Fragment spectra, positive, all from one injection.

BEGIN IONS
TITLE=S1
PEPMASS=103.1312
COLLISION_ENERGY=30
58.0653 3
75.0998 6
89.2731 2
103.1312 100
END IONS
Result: Ion formula C6H16N+; adduct and structure open. What was isolated is the M+1 isotope of that ion. Eluted at 3 s.

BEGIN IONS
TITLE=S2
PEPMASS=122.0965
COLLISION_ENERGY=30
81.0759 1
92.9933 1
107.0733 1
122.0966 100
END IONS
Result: C8H12N+; most likely C8H11N as [M+H]+. No structure assigned. Eluted at 4 s.

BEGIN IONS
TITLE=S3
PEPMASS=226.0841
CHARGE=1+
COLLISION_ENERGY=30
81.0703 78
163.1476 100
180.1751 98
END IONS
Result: Ion formula C9H17KNO3+; adduct and structure open. This ion alone may not settle the call. Eluted at 5 s.

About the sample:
Sample origin: Arabidopsis thaliana
Mass spectrometer: Thermo Q Exactive HF hybrid Orbitrap
Run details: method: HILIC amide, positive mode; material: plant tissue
Title: Arabidopsis Nit1 knockout metabolomics
